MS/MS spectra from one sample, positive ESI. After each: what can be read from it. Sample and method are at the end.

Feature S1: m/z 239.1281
peak 83.089 / 11.1, peak 105.033 / 17.9 <C7H5O+ (loss of C6H14O3)>, peak 106.041 / 10.4, peak 110.064 / 8.6, peak 117.095 / 5.6, peak 125.132 / 7.9 <C9H17+ (loss of C4H2O4)>, peak 139.065 / 15.6, peak 163.075 / 100.0 <C10H11O2+ (loss of C3H8O2)>, peak 164.079 / 6.8, peak 195.134 / 8.4, peak 214.901 / 10.1, peak 239.126 / 9.9 <C13H19O4+ (precursor)>
ID: C13H19O4+; most likely C13H18O4 as [M+H]+. No structure assigned. Class: Benzene and substituted derivatives. This scan alone may not settle the call. Confidence 0.93. tR 243 s.
Ranked candidates for C13H18O4 [M+H]+: 1-(2-hydroxypropoxy)propan-2-yl benzoate, CC(O)COCC(C)OC(=O)c1ccccc1: 17%; 1-(1-hydroxypropan-2-yloxy)propan-2-yl benzoate, CC(CO)OCC(C)OC(=O)c1ccccc1: 8%; 2-(2-hydroxypropoxy)propyl benzoate, CC(O)COC(C)COC(=O)c1ccccc1: 8%; 3-(3-hydroxypropoxy)propyl benzoate, O=C(OCCCOCCCO)c1ccccc1: 5%; 2-(1-hydroxypropan-2-yloxy)propyl benzoate, CC(CO)OC(C)COC(=O)c1ccccc1: 4%; not listed: 58%

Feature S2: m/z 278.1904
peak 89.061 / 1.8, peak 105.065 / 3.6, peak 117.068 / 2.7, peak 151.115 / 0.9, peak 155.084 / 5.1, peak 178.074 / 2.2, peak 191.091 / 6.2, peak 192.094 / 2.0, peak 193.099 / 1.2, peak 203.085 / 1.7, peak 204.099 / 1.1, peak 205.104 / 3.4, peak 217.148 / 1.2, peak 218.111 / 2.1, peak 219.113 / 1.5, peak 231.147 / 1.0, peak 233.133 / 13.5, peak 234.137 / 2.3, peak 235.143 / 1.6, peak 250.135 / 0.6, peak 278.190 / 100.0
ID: The ion is C20H24N+. This scan alone may not settle the call. tR 245 s.

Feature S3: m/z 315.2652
peak 141.087 / 2.1, peak 149.058 / 5.4, peak 162.061 / 2.9, peak 212.201 / 100.0 <C13H26NO+ (loss of C4H9NO2)>, peak 213.205 / 13.4, peak 214.212 / 2.1, peak 217.149 / 2.6, peak 315.262 / 21.3 <C17H35N2O3+ (precursor)>
ID: The ion is C17H35N2O3+. This scan alone may not settle the call. Confidence 0.97. tR 238 s.
Ranked candidates for C17H34N2O3 [M+H]+: 2-[3-(decanoylamino)propyl-dimethylazaniumyl]acetate, CCCCCCCCCC(=O)NCCC[N+](C)(C)CC(=O)[O-]: 48%; not listed: 52%

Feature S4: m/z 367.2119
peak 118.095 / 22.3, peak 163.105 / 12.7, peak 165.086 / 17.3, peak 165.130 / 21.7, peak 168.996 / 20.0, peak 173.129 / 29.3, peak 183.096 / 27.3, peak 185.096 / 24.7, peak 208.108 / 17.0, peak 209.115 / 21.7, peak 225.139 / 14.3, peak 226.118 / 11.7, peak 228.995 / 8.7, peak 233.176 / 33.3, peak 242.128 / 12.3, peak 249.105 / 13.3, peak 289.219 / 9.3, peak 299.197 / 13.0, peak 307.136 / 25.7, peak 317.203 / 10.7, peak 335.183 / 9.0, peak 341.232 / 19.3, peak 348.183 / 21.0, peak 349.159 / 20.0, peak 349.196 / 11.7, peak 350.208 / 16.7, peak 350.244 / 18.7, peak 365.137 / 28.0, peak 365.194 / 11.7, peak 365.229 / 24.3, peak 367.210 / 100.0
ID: Tentative composition C20H31O6+. This scan alone may not settle the call. Some main peaks are unassigned, so the spectrum may be mixed. tR 219 s.

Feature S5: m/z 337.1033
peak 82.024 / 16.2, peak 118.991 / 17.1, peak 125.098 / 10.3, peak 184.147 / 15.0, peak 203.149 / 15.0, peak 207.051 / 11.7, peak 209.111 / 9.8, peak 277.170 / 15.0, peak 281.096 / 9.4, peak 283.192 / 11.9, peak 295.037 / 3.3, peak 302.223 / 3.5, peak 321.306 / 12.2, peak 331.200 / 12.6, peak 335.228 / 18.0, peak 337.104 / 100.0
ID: Tentative composition C18H18NaO5+. Another ion of the same compound would help confirm this. tR 252 s.

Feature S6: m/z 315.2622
peak 83.083 / 6.9, peak 149.063 / 12.5, peak 169.120 / 7.6, peak 203.143 / 5.7, peak 212.199 / 100.0 <C13H26NO+ (loss of C4H9NO2)>, peak 231.101 / 7.1, peak 255.234 / 5.3, peak 257.114 / 10.3, peak 297.167 / 13.9, peak 313.169 / 4.8, peak 313.203 / 5.0, peak 315.265 / 29.1 <C17H35N2O3+ (precursor)>
ID: The ion is C17H35N2O3+. This scan alone may not settle the call. Confidence 0.97. tR 241 s.
Ranked candidates for C17H34N2O3 [M+H]+: 2-[3-(decanoylamino)propyl-dimethylazaniumyl]acetate, CCCCCCCCCC(=O)NCCC[N+](C)(C)CC(=O)[O-]: 48%; not listed: 52%

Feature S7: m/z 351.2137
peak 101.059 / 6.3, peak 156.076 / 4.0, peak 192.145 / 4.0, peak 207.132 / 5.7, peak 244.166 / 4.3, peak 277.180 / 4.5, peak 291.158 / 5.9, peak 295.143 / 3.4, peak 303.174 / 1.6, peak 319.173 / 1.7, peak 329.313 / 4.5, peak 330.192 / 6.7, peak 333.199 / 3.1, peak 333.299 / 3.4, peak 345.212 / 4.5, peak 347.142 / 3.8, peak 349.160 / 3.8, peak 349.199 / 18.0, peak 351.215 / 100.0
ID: Tentative composition C20H31O5+. This scan alone may not settle the call. tR 223 s.

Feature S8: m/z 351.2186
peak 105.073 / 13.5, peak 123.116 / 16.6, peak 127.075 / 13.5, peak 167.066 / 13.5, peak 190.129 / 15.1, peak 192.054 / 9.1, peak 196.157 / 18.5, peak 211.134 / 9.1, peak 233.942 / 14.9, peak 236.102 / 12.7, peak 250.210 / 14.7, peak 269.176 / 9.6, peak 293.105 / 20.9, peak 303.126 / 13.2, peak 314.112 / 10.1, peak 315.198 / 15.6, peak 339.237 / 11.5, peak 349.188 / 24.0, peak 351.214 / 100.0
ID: Tentative composition C20H31O5+. This scan alone may not settle the call. tR 219 s.

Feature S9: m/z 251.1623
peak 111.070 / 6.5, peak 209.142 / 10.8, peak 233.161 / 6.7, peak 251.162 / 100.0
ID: Tentative composition C13H24NaO3+. This scan alone may not settle the call. tR 234 s.

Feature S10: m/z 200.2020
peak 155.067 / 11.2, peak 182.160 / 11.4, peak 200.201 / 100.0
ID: Tentative composition C12H26NO+. This scan alone may not settle the call. tR 227 s.

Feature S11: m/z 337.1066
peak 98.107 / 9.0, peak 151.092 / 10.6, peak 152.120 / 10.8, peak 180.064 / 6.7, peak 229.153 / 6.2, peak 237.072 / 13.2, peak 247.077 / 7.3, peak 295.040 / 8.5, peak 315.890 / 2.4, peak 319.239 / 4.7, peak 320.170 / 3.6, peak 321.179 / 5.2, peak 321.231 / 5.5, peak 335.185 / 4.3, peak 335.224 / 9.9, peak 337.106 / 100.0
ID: Tentative composition C18H18NaO5+. Another ion of the same compound would help confirm this. tR 253 s.

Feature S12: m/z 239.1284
peak 95.089 / 9.2, peak 105.032 / 22.9, peak 117.088 / 12.3, peak 123.042 / 13.4, peak 123.079 / 13.9 <C8H11O+ (loss of C5H8O3)>, peak 153.128 / 12.0 <C10H17O+ (loss of C3H2O3)>, peak 163.075 / 100.0 <C10H11O2+ (loss of C3H8O2)>, peak 164.079 / 30.0
ID: C13H19O4+; most likely C13H18O4 as [M+H]+. No structure assigned. Class: Benzene and substituted derivatives. This scan alone may not settle the call. Confidence 0.83. tR 248 s.
Ranked candidates for C13H18O4 [M+H]+: 1-(2-hydroxypropoxy)propan-2-yl benzoate, CC(O)COCC(C)OC(=O)c1ccccc1: 29%; 1-(1-hydroxypropan-2-yloxy)propan-2-yl benzoate, CC(CO)OCC(C)OC(=O)c1ccccc1: 6%; not listed: 65%

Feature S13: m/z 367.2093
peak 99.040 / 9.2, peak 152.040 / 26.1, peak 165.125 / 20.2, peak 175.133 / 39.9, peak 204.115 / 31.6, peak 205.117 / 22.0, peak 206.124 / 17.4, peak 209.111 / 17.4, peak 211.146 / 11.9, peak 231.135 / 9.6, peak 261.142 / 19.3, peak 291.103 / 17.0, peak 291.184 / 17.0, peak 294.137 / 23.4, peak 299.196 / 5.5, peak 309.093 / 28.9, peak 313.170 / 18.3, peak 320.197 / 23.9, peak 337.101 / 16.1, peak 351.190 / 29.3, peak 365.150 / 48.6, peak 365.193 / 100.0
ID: Tentative composition C20H31O6+. This scan alone may not settle the call. tR 222 s.

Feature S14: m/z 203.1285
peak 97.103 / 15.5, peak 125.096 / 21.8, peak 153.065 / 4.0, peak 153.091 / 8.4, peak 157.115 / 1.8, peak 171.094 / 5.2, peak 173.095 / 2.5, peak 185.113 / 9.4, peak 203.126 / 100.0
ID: The ion is C10H19O4+. This scan alone may not settle the call. tR 234 s.

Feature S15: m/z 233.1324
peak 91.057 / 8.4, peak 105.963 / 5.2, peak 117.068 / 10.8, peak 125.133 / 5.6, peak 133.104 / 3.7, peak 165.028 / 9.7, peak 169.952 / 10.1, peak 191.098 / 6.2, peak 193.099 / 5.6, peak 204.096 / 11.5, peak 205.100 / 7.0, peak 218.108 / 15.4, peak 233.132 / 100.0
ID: The ion is C18H17+. This scan alone may not settle the call. tR 247 s.

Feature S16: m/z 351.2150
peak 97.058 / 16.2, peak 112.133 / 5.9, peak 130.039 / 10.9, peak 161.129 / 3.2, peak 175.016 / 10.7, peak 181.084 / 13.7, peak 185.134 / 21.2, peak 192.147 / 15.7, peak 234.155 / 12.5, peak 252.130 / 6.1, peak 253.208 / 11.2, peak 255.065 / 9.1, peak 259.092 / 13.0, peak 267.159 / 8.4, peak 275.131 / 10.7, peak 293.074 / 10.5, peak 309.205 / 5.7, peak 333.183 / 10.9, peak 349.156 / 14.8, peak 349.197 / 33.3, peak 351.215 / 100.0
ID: Tentative composition C20H31O5+. This scan alone may not settle the call. Some main peaks are unassigned, so the spectrum may be mixed. tR 238 s.

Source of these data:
Source: Homo sapiens
Instrument: maXis
Preparation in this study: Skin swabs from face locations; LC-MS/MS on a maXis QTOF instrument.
Material: facial skin swab
Time: day 14, 0 hours after use
Treatment: Colgate facial cleanser
Data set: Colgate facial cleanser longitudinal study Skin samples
